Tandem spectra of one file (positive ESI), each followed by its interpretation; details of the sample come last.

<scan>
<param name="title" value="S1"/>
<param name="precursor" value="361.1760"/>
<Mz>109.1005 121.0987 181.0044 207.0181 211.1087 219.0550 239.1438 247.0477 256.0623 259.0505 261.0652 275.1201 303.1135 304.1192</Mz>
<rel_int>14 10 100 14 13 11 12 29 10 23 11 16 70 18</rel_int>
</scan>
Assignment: By mass alone: 109.1005 C8H13+. Eluted at 324 s.

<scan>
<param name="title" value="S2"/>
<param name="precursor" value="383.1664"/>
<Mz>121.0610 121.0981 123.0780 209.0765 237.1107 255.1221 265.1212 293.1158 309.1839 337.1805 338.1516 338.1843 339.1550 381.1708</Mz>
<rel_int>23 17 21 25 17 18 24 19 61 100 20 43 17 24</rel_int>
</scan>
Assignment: Unassigned. Eluted at 321 s.

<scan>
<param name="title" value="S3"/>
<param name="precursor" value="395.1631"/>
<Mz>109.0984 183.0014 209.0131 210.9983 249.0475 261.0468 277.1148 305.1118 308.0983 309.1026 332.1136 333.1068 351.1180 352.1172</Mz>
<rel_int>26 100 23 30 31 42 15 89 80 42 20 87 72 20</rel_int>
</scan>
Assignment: Probably not a sample metabolite as such: calcium adduct ion, CaC13H31N4O5S+. Confidence 0.65. Eluted at 327 s.

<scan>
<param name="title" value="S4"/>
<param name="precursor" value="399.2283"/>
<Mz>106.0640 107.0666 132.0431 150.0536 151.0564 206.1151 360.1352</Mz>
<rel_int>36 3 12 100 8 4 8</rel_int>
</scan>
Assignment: Tentatively CCCCOC(=O)Nc1ccc(Cc2ccc(NC(=O)OCCCC)cc2)cc1 or a related isomer (C23H30N2O4, [M+H]+). Confidence 0.50. Eluted at 324 s.
Chance of each structure for C23H30N2O4 [M+H]+: CCCCOC(=O)Nc1ccc(Cc2ccc(NC(=O)OCCCC)cc2)cc1 0.20 | CC(C)COC(=O)Nc1ccc(Cc2ccc(NC(=O)OCC(C)C)cc2)cc1 0.19 | other 0.61
Fragment ions: 206.1151 C12H16NO2+ | 150.0536 C8H8NO2+ | 132.0431 C8H6NO+ | 106.0640 C7H8N+

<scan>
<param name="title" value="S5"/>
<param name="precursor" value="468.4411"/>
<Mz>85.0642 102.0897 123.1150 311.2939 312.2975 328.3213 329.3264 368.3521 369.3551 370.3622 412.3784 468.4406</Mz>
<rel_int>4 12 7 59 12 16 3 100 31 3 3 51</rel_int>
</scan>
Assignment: Tentatively CCCCCCCCCCCCCCCCCC(=O)OCCN1C(C)(C)CC(O)CC1(C)C or a related isomer (C29H57NO3, [M+H]+). Confidence 0.63. Eluted at 331 s.
Chance of each structure for C29H57NO3 [M+H]+: CCCCCCCCCCCCCCCCCC(=O)OCCN1C(C)(C)CC(O)CC1(C)C 0.63 | other 0.37
Fragment ions: 468.4406 C29H58NO3+ precursor | 368.3521 C23H46NO2+ | 311.2939 C20H39O2+ | 123.1150 C9H15+ | 102.0897 C5H12NO+ | 85.0642 C5H9O+

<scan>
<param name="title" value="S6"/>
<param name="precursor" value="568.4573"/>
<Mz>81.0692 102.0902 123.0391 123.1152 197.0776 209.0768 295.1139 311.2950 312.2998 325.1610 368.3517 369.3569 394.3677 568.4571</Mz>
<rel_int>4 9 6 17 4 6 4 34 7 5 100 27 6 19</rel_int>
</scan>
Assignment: Likely formula C33H61NO6 ([M+H]+, ion C33H62NO6+). Confidence 0.81. Eluted at 338 s.
Chance of each structure for C33H61NO6 [M+H]+: CCCCCCCCCCCCCCCCCC(=O)OCCN1C(C)(C)CC(OC(=O)CCC(=O)O)CC1(C)C (in silico) 0.21 | other 0.79
Fragment ions: 568.4571 C33H62NO6+ precursor | 394.3677 C25H48NO2+ | 368.3517 C23H46NO2+ | 123.1152 C9H15+ | 102.0902 C5H12NO+ | 81.0692 C6H9+

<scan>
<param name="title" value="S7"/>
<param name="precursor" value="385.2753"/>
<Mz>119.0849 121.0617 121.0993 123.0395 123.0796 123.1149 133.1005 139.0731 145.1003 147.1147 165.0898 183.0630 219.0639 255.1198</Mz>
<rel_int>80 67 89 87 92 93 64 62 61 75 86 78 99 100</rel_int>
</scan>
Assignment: Tentative composition C25H37O3+. A better scan would help confirm this. Eluted at 336 s.

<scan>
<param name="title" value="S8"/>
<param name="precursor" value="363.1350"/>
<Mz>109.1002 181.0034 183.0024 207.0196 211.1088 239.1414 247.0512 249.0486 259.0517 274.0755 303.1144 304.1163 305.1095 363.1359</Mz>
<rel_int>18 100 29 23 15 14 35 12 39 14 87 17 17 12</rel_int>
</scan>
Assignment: By mass alone: 109.1002 C8H13+. Eluted at 325 s.

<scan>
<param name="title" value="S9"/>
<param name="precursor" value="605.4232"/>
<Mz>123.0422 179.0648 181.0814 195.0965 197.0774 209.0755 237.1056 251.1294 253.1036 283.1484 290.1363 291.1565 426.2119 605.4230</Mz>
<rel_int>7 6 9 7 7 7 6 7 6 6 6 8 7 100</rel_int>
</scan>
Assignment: Tentative composition C30H62NaO10+. Another ion of the same compound would help confirm this. Eluted at 335 s.

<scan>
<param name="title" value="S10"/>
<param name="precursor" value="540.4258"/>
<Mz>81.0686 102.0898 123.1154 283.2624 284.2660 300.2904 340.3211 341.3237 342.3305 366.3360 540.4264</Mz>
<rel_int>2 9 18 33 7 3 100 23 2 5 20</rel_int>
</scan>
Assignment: Tentative composition C31H58NO6+. A better scan would help confirm this. Eluted at 317 s.

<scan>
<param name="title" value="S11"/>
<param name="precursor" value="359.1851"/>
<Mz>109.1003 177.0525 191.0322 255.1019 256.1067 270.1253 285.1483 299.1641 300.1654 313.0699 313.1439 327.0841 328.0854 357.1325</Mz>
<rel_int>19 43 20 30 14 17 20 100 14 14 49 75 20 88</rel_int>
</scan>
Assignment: Neutral losses: C2H4O2 to 299.1641. By mass alone: 109.1003 C8H13+. Eluted at 315 s.

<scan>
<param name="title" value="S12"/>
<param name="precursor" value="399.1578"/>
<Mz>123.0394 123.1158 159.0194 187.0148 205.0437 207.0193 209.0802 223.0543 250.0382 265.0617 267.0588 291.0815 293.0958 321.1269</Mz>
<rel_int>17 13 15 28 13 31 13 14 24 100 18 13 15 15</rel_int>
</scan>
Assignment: Likely metal adduct ion. Confidence 0.63. Eluted at 319 s.

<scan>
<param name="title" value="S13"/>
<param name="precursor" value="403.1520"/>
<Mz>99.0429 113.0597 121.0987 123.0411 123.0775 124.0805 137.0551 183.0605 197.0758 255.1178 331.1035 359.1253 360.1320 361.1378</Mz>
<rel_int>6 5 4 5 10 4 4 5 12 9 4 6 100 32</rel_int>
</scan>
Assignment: The ion is C23H24NaO5+. Another ion of the same compound would help confirm this. Eluted at 325 s.

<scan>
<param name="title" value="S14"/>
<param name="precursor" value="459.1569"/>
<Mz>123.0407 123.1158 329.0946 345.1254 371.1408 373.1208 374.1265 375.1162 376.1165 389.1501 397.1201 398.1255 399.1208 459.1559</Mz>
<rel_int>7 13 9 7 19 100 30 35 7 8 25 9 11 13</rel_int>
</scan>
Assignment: By mass alone: 123.1158 C9H15+. Eluted at 321 s.

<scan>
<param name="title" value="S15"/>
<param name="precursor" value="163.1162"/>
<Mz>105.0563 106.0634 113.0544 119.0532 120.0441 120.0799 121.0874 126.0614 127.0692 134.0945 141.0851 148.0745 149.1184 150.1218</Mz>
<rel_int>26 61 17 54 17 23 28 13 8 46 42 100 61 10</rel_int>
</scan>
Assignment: Unassigned. Eluted at 312 s.

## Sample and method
Organism: Geosmithia putterillii
Mass spectrometer: impact HD
Preparation in this study: Fungi grown on Cheerios-based solid medium, extracted, and analysed by LC-MS/MS on a Bruker impact HD QTOF.
Study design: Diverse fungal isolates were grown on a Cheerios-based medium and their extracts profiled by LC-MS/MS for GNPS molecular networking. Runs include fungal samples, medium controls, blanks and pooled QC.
Medium: Cheerios-based medium
Material: fungal culture extract
Title: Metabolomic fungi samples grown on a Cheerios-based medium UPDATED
Keywords: Metabolomic, fungi, Microbes, Cheerios
